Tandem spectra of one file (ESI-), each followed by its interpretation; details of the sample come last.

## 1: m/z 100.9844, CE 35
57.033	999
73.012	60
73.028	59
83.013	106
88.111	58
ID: Unassigned. The spectrum may be mixed. RT = 2.4 min

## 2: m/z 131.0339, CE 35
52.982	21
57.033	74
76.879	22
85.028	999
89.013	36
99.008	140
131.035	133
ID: Ion formula probably C5H7O4-. Confidence 0.71. The spectrum may be mixed. RT = 2.4 min.
Assigned peaks: 57.033 C3H5O-; 85.028 C4H5O2-; 99.008 C4H3O3-

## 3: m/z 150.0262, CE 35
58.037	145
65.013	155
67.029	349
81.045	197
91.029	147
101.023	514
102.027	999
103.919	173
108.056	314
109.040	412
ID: By mass alone: 67.029 C3H3N2-. The spectrum may be mixed. RT = 2.4 min

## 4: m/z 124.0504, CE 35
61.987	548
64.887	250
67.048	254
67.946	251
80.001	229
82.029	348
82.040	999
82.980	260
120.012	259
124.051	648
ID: Ion formula probably C5H6N3O-. A better scan would help confirm this. RT = 2.4 min

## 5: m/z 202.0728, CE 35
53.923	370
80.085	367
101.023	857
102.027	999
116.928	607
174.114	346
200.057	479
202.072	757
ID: Ion formula probably C8H12NO5-. A better scan would help confirm this. RT = 2.4 min

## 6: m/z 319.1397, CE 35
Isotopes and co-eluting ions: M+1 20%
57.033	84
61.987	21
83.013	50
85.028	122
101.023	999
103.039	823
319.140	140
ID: Ion formula probably C14H23O8-. Confidence 0.73. RT = 2.4 min.
Assigned peaks: 57.033 C3H5O-; 83.013 C4H3O2-; 85.028 C4H5O2-; 101.023 C4H5O3-; 103.039 C4H7O3-; 319.140 C14H23O8- precursor

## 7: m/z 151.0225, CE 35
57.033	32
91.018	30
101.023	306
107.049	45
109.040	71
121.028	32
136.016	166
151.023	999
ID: By mass alone: 101.023 C4H5O3-. RT = 2.5 min

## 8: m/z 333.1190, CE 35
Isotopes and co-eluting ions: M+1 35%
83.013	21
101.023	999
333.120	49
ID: Ion formula probably C14H21O9-. Confidence 0.81. RT = 2.5 min.
Assigned peaks: 101.023 C4H5O3-; 333.120 C14H21O9- precursor

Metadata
Mass spectrometer: Q Exactive
Study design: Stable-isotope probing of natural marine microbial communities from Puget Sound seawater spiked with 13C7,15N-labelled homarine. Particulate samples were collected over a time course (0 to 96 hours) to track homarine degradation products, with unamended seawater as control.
Run type: standard
Material: standard mix of compounds in water
Method: HILIC negative mode DDA
Sample metadata: sample source: Standards; chromatography: HILIC; SeQuant ZIC- pHILIC (150 x 2.1mm,5um)
Dataset: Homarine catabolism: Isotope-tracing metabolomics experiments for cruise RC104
